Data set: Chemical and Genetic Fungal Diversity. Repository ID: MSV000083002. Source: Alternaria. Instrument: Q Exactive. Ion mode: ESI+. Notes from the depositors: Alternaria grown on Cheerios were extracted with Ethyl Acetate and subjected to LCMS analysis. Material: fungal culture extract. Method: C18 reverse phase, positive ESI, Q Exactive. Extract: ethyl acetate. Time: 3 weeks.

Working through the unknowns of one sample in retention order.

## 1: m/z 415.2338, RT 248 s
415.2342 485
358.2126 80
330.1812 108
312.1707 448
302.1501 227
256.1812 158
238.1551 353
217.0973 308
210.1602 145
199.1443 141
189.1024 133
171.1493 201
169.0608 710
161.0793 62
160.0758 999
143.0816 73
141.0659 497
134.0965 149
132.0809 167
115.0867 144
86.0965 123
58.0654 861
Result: Peaks explained: 160.0758 C10H10NO+, 58.0654 C3H8N+. Tentatively Tentoxin, CC(C)CC1NC(=O)C(C)N(C)C(=O)CNC(=O)C(=Cc2ccccc2)N(C)C1=O or a related isomer (C22H30N4O4, [M+H]+). Likely class: Carboxylic acids and derivatives. (p = 0.67).
Ranked candidates for C22H30N4O4 [M+H]+: Tentoxin, CC(C)CC1NC(=O)C(C)N(C)C(=O)CNC(=O)C(=Cc2ccccc2)N(C)C1=O (0.67) | not listed (0.33)

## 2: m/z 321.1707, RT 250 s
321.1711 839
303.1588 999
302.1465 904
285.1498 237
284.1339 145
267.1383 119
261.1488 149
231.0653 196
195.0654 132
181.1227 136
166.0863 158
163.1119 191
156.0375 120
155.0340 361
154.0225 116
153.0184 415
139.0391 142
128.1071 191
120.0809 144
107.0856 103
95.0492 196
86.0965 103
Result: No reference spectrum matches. No confident formula. Neutral losses: 2 H2O to 285.1498, 3 H2O to 267.1383, C2H4O2 to 261.1488. Low-mass fragments fit 163.1119 C11H15O+, 155.0340 C7H7O4+, 128.1071 C7H14NO+, 120.0809 C8H10N+, 95.0492 C6H7O+.

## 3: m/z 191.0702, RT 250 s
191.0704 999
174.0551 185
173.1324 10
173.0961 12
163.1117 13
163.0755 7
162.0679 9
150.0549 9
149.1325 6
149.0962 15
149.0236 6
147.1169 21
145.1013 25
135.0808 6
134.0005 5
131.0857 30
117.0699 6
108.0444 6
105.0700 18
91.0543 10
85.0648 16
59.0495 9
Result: Ion formula C11H11O3+; adduct and structure open. This scan alone may not settle the call.

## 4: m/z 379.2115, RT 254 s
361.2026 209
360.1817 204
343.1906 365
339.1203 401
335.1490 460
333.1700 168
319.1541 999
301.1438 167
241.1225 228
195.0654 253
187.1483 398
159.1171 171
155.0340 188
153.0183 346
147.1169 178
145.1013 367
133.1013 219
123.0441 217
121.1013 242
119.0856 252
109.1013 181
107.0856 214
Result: Assigned ions: 343.1906 C21H27O4+, 335.1490 C18H23O6+, 319.1541 C18H23O5+, 187.1483 C14H19+, 153.0183 C7H5O4+, 145.1013 C11H13+. C21H31O6+; most likely C21H30O6 as [M+H]+. No structure assigned. (p = 0.83)

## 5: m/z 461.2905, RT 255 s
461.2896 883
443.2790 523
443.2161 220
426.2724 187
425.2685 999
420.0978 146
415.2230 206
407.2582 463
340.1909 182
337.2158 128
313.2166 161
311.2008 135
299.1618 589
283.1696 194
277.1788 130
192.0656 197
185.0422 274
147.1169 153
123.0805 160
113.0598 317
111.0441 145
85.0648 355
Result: Main product ions: 443.2790 C27H39O5+, 425.2685 C27H37O4+, 407.2582 C27H35O3+, 283.1696 C19H23O2+, 113.0598 C6H9O2+, 85.0648 C5H9O+. C27H41O6+; most likely C27H40O6 as [M+H]+. No structure assigned. (p = 0.72)

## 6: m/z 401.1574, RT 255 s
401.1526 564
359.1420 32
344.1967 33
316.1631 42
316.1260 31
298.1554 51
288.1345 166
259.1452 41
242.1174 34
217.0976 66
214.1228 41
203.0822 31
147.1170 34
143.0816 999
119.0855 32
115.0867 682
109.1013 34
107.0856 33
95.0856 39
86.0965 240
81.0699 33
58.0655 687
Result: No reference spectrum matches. No confident formula. Low-mass fragments fit 143.0816 C6H11N2O2+, 115.0867 C5H11N2O+, 86.0965 C5H12N+, 58.0655 C3H8N+. Commonly read as 86.0965 (leucine or isoleucine immonium), though other structures fit.

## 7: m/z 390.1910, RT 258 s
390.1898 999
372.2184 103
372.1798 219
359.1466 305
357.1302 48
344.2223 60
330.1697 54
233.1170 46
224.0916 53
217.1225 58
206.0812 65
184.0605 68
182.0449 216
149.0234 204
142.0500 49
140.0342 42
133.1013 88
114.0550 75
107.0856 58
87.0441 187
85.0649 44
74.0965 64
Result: Fragments: 372.1798 C21H26NO5+, 182.0449 C8H8NO4+, 149.0234 C8H5O3+, 87.0441 C4H7O2+. C21H28NO6+; most likely C21H27NO6 as [M+H]+. No structure assigned. (p = 0.84)

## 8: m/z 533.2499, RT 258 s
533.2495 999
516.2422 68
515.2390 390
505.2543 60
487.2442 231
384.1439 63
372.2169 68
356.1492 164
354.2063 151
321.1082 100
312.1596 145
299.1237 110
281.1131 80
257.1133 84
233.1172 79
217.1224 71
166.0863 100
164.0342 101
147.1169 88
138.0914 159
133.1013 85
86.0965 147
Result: Peaks explained: 515.2390 C27H35N2O8+, 487.2442 C26H35N2O7+, 356.1492 C20H22NO5+, 354.2063 C22H28NO3+, 138.0914 C8H12NO+, 86.0965 C5H12N+. C27H37N2O9+; most likely C27H36N2O9 as [M+H]+. No structure assigned. (p = 0.78)

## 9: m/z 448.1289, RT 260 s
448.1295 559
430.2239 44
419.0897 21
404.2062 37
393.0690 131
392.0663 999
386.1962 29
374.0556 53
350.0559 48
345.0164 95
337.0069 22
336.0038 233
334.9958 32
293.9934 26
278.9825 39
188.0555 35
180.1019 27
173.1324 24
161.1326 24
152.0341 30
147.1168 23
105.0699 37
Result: Likely metal adduct ion. (p = 0.50)

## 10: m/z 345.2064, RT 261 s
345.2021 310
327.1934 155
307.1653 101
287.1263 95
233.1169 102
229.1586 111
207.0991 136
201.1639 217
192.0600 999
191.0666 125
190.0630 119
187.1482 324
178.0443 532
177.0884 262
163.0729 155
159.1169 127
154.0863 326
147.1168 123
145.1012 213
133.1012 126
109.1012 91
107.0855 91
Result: Main product ions: 201.1639 C15H21+, 187.1482 C14H19+, 145.1012 C11H13+. Ion formula C21H29O4+; adduct and structure open.

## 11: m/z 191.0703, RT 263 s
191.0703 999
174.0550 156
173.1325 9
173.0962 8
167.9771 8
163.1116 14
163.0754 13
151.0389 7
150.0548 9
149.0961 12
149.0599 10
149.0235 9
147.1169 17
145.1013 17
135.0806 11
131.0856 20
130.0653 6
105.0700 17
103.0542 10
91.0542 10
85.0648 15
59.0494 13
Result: Ion formula C11H11O3+; adduct and structure open. This scan alone may not settle the call.

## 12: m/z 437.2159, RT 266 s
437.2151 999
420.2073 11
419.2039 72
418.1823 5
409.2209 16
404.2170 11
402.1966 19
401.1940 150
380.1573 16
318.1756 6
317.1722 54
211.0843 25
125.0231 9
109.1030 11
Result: [M+Na]+ of C22H30N4O4; probably Tentoxin, CC(C)CC1NC(=O)C(C)N(C)C(=O)CNC(=O)C(=Cc2ccccc2)N(C)C1=O or a near isomer. This scan alone may not settle the call. (p = 0.75).
Ranked candidates for C22H30N4O4 [M+Na]+: Tentoxin, CC(C)CC1NC(=O)C(C)N(C)C(=O)CNC(=O)C(=Cc2ccccc2)N(C)C1=O (0.75) | not listed (0.25)

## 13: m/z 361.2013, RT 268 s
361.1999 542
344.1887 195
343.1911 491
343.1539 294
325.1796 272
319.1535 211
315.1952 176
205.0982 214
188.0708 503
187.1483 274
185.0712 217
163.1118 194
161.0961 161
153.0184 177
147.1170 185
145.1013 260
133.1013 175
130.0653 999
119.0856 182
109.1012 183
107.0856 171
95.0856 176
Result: Ion formula probably C21H29O5+. (p = 0.81)

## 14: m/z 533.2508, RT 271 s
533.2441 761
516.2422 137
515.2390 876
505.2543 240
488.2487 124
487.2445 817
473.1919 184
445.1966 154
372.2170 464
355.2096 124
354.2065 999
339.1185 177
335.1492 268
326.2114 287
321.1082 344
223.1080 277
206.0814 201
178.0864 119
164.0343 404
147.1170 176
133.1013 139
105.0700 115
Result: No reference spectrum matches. Ranked ion formulas (unconfirmed): C27H37N2O9+ (90% of fragment height). If right, neutral C27H36N2O9, [M+H]+. Under C27H37N2O9+: fragment formulas: 515.2390 C27H35N2O8+, 487.2445 C26H35N2O7+, 372.2170 C22H30NO4+, 354.2065 C22H28NO3+, 321.1082 C15H17N2O6+, 164.0343 C8H6NO3+. Neutral losses: CH2O2 to 487.2445.

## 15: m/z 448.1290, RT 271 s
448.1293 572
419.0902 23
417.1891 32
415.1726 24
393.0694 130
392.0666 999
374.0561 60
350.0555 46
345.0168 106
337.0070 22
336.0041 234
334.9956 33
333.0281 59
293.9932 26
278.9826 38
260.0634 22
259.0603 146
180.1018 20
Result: Likely metal adduct ion. (p = 0.50)
